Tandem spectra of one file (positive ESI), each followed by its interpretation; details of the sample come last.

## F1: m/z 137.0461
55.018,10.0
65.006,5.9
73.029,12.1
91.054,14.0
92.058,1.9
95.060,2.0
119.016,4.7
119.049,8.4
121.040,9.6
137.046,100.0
Ion formula C5H5N4O+; adduct and structure open. RT 0.3 min.

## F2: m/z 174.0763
72.081,82.5 [C4H10N+]
82.065,17.8 [C5H8N+]
84.044,23.4 [C4H6NO+]
87.044,19.3 [C4H7O2+]
116.071,20.9 [C5H10NO2+]
118.086,50.7 [C5H12NO2+]
128.071,100.0 [C6H10NO2+]
129.102,58.8
156.066,55.3 [C7H10NO3+]
174.076,21.3 [C7H12NO4+ precursor]
Ion C7H12NO4+, likely [M+H]+ of C7H11NO4; structure open. Estimated probability 0.81. RT 0.3 min.

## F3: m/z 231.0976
70.065,39.7 [C4H8N+]
72.081,25.4 [C4H10N+]
86.096,63.2 [C5H12N+]
88.039,40.7 [C3H6NO2+]
116.071,100.0 [C5H10NO2+]
152.071,41.7 [C8H10NO2+]
171.076,28.9 [C7H11N2O3+]
196.061,65.1 [C9H10NO4+]
198.077,33.1
231.097,23.0 [C9H15N2O5+ precursor]
Tentatively Aspartyl-proline, NC(CC(=O)O)C(=O)N1CCCC1C(=O)O or a related isomer (C9H14N2O5, [M+H]+). Class: Carboxylic acids and derivatives. Estimated probability 0.50. RT 0.3 min.
Ranked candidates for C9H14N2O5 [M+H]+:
Aspartyl-proline, NC(CC(=O)O)C(=O)N1CCCC1C(=O)O (0.50)
none of these (0.50)

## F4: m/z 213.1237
70.065,100.0 [C4H8N+]
71.069,3.3
72.081,2.5
95.049,14.1 [C6H7O+]
113.964,8.8
116.071,24.6 [C5H10NO2+]
125.006,7.4
131.974,2.7
170.063,6.7
213.124,34.0 [C10H17N2O3+ precursor]
Likely Pro-Pro, O=C(O)C1CCCN1C(=O)C1CCCN1 or a close isomer (C10H16N2O3, [M+H]+). Class: Carboxylic acids and derivatives. Estimated probability 0.71. RT 0.3 min.
Ranked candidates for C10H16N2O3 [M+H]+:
Pro-Pro, O=C(O)C1CCCN1C(=O)C1CCCN1 (0.71)
none of these (0.29)

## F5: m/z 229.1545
60.081,3.5 [C3H10N+]
70.065,9.6 [C4H8N+]
72.081,5.6 [C4H10N+]
81.034,4.8 [C5H5O+]
84.044,4.1 [C4H6NO+]
86.060,3.2 [C4H8NO+]
116.071,4.0 [C5H10NO2+]
142.087,13.9 [C7H12NO2+]
183.113,4.5 [C9H15N2O2+]
229.155,100.0 [C11H21N2O3+ precursor]
Tentative composition C11H21N2O3+. Estimated probability 0.55. RT 0.4 min.

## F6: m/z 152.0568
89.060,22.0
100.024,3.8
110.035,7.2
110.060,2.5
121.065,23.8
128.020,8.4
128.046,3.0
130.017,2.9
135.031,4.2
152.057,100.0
Ion formula C5H6N5O+; adduct and structure open. RT 0.4 min.

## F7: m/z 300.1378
85.076,57.9 [C4H9N2+]
88.022,37.4 [C3H6NS+]
95.049,11.3 [C6H7O+]
117.048,100.0 [C4H9N2S+]
124.076,56.2 [C7H10NO+]
125.006,30.2 [C6H5OS+]
136.062,22.2
153.037,18.3 [C8H9OS+]
170.064,21.4 [C8H12NOS+]
211.090,14.2 [C10H15N2OS+]
Ion C13H22N3O3S+, likely [M+H]+ of C13H21N3O3S; structure open. Estimated probability 0.85. RT 0.4 min.

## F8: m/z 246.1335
70.065,24.3 [C4H8N+]
72.081,49.3 [C4H10N+]
84.044,39.2 [C4H6NO+]
86.097,49.2 [C5H12N+]
118.086,44.5 [C5H12NO2+]
183.113,100.0
200.129,52.5 [C10H18NO3+]
228.123,27.1 [C11H18NO4+]
229.118,47.0
246.134,19.5 [C11H20NO5+ precursor]
Ion formula C11H20NO5+; adduct and structure open. Class: Carboxylic acids and derivatives. Estimated probability 0.95. RT 0.4 min.

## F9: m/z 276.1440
84.044,34.8 [C4H6NO+]
86.060,100.0 [C4H8NO+]
86.096,84.6 [C5H12N+]
132.102,68.8 [C6H14NO2+]
138.055,75.9 [C7H8NO2+]
146.081,49.0 [C6H12NO3+]
159.028,65.9
230.139,69.5 [C11H20NO4+]
258.134,74.5 [C12H20NO5+]
276.144,85.1 [C12H22NO6+ precursor]
Ion formula C12H22NO6+; adduct and structure open. This scan alone may not settle the call. Estimated probability 0.92. RT 0.4 min.

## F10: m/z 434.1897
70.065,18.8 [C4H8N+]
72.081,34.2 [C4H10N+]
86.096,24.4 [C5H12N+]
112.051,13.9 [C4H6N3O+]
127.087,19.4 [C6H11N2O+]
132.102,21.7 [C6H14NO2+]
137.046,21.2
169.097,65.9 [C8H13N2O2+]
201.070,43.1
434.189,100.0 [C17H32N5O4S2+ precursor]
Ion C17H32N5O4S2+, likely [M+H]+ of C17H31N5O4S2; structure open. This scan alone may not settle the call. Estimated probability 0.81. RT 0.4 min.

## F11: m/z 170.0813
84.044,89.6 [C4H6NO+]
95.049,60.1 [C6H7O+]
100.112,100.0
109.065,50.4 [C7H9O+]
110.060,30.1 [C6H8NO+]
111.081,31.6 [C7H11O+]
124.076,78.1 [C7H10NO+]
126.055,26.8 [C6H8NO2+]
152.071,49.0 [C8H10NO2+]
170.081,83.0 [C8H12NO3+ precursor]
Ion formula C8H12NO3+; adduct and structure open. Estimated probability 0.99. RT 0.4 min.

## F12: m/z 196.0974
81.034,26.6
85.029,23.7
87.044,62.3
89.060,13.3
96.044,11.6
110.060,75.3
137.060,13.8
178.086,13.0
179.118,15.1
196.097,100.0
Formula candidates: C10H14NO3+ 0.80. The first would be C10H13NO3 as [M+H]+. Under C10H14NO3+: assigned ions: 178.086 C10H12NO2+, 137.060 C8H9O2+, 110.060 C6H8NO+, 96.044 C5H6NO+, 89.060 C4H9O2+, 87.044 C4H7O2+, 85.029 C4H5O2+, 81.034 C5H5O+. Mass differences fit H2O to 178.086. RT 0.4 min.

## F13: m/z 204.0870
84.044,40.9 [C4H6NO+]
86.060,13.5 [C4H8NO+]
86.096,19.0 [C5H12N+]
102.055,22.8 [C4H8NO2+]
130.050,100.0 [C5H8NO3+]
140.071,14.8 [C7H10NO2+]
144.066,11.2 [C6H10NO3+]
148.061,31.7 [C5H10NO4+]
158.118,49.3
186.059,8.7
Tentatively 2-(propanoylamino)pentanedioic acid, CCC(=O)NC(CCC(=O)O)C(=O)O or a related isomer (C8H13NO5, [M+H]+). Class: Carboxylic acids and derivatives. Estimated probability 0.59. RT 0.4 min.
Ranked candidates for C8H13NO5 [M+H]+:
2-(propanoylamino)pentanedioic acid, CCC(=O)NC(CCC(=O)O)C(=O)O (0.42)
none of these (0.58)

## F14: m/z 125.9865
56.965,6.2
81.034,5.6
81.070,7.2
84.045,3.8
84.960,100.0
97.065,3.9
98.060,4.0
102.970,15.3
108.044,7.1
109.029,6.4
Probably not a sample metabolite as such: calcium adduct ion, CaC3H4NO2+. Estimated probability 0.65. RT 0.4 min.

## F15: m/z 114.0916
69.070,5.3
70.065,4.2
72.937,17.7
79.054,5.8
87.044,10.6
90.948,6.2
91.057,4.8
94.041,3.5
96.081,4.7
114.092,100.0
Ion C6H12NO+, likely [M+H]+ of C6H11NO; structure open. RT 0.5 min.

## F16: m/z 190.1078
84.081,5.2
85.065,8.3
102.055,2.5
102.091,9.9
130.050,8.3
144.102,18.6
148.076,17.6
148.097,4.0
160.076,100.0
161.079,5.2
Ion formula C8H16NO4+; adduct and structure open. Some main peaks are unassigned, so the spectrum may be mixed. RT 0.5 min.

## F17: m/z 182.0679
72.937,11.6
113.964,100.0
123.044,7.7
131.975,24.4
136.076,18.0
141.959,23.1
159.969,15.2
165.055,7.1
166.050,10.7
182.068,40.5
Tentative composition C6H8N5O2+. This spectrum alone may not be enough to confirm it. Some main peaks are unassigned, so the spectrum may be mixed. RT 0.5 min.

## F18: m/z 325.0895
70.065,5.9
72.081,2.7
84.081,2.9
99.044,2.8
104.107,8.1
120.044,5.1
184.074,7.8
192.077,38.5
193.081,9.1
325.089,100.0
Fragments with one fitting formula: 104.107 C5H14NO+, 99.044 C5H7O2+, 84.081 C5H10N+, 72.081 C4H10N+, 70.065 C4H8N+. Often a marker: 104.107 (choline), 70.065 (proline immonium); isomers are possible. RT 0.5 min.

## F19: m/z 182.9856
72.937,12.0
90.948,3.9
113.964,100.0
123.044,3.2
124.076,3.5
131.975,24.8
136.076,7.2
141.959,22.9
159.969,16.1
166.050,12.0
Likely inorganic or metal-containing ion. Estimated probability 0.80. RT 0.5 min.

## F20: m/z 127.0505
82.065,3.1
84.044,7.9 [C4H6NO+]
84.960,8.2
100.024,3.4
100.039,12.3 [C4H6NO2+]
105.003,2.2
109.029,1.7
109.040,7.0 [C5H5N2O+]
110.024,26.8 [C5H4NO2+]
127.050,100.0 [C5H7N2O2+ precursor]
Likely Thymine, Cc1cnc(O)nc1O (C5H6N2O2, [M+H]+). Class: Diazines. Estimated probability 0.85. RT 0.5 min.
Ranked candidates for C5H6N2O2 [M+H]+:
Thymine, Cc1cnc(O)nc1O (0.85)
none of these (0.15)

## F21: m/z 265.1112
120.081,16.7 [C8H10N+]
122.071,100.0 [C6H8N3+]
123.075,6.8
144.048,24.2 [C6H10NOS+]
149.032,21.2
150.078,51.2
176.016,17.3 [C9H6NOS+]
200.129,5.0
238.016,11.6
246.134,5.2
Ion formula C12H17N4OS+; adduct and structure open. Class: Diazines. This scan alone may not settle the call. Estimated probability 0.95. RT 0.5 min.

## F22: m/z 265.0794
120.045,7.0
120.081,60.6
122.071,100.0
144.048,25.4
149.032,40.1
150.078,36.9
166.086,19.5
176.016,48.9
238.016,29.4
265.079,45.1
Ion formula C10H14N2NaO5+; adduct and structure open. RT 0.5 min.

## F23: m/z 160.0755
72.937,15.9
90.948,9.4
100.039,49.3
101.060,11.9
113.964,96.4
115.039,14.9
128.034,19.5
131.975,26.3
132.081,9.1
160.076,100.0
Tentative composition C10H10NO+. This spectrum alone may not be enough to confirm it. Some main peaks are unassigned, so the spectrum may be mixed. RT 0.5 min.

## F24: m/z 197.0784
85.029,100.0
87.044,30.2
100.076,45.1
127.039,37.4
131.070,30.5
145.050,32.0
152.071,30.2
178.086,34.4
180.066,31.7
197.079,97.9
Fragments with one fitting formula: 152.071 C8H10NO2+, 145.050 C6H9O4+, 131.070 C6H11O3+, 127.039 C6H7O3+, 87.044 C4H7O2+, 85.029 C4H5O2+. RT 0.5 min.

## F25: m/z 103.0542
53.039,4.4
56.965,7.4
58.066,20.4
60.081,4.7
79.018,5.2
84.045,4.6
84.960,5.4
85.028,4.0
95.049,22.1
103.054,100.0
Ion formula C8H7+; adduct and structure open. This ion alone may not settle the call. RT 0.5 min.

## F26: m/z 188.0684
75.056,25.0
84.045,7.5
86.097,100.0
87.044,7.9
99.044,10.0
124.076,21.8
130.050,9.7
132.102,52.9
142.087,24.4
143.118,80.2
Tentative composition C9H11NNaO2+. This ion alone may not settle the call. Some main peaks are unassigned, so the spectrum may be mixed. RT 0.5 min.

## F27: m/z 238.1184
70.065,21.6 [C4H8N+]
84.081,12.2 [C5H10N+]
89.060,37.5
133.086,23.4
167.118,12.0 [C9H15N2O+]
194.118,11.7
195.113,100.0 [C10H15N2O2+]
195.123,52.1
196.116,13.0
238.119,11.9 [C11H16N3O3+ precursor]
Tentative composition C11H16N3O3+. Estimated probability 0.81. RT 0.5 min.

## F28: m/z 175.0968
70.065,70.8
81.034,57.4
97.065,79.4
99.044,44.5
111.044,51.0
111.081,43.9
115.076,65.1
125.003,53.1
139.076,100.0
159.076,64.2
Mass differences fit 2 H2O to 139.076, C2H4O2 to 115.076, CH2O2 + H2O to 111.081. Fragments with one fitting formula: 159.076 C6H11N2O3+, 115.076 C6H11O2+, 111.081 C7H11O+, 99.044 C5H7O2+, 97.065 C6H9O+, 70.065 C4H8N+. Often a marker: 70.065 (proline immonium); isomers are possible. RT 0.5 min.

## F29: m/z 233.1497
56.050,8.7 [C3H6N+]
58.066,3.9
74.060,100.0 [C3H8NO+]
75.064,3.4
86.097,22.8 [C5H12N+]
101.071,5.6 [C4H9N2O+]
132.102,35.2 [C6H14NO2+]
187.144,28.7 [C9H19N2O2+]
215.139,5.9 [C10H19N2O3+]
233.150,15.4 [C10H21N2O4+ precursor]
Ion C10H21N2O4+, likely [M+H]+ of C10H20N2O4; structure open. Class: Carboxylic acids and derivatives. Estimated probability 0.98. RT 0.6 min.
Ranked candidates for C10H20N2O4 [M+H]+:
Threonylleucine, CC(C)CC(NC(=O)C(N)C(C)O)C(=O)O (0.30)
Thr-Ile, CCC(C)C(NC(=O)C(N)C(C)O)C(=O)O (0.10)
none of these (0.60)

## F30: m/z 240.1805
70.065,16.2
89.060,70.0 [C4H9O2+]
112.037,12.1
133.086,36.4
153.052,14.6
155.093,11.6
195.123,100.0 [C8H19O5+]
196.126,14.4
222.112,8.5
224.089,21.3
Tentatively 3,6,9,12-Tetraoxatetradecan-1-ol, CCOCCOCCOCCOCCO (C10H22O5, [M+NH4]+). Class: Organooxygen compounds. This scan alone may not settle the call. Estimated probability 0.55. RT 0.6 min.
Ranked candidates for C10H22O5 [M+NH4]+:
3,6,9,12-Tetraoxatetradecan-1-ol, CCOCCOCCOCCOCCO (0.55)
none of these (0.45)

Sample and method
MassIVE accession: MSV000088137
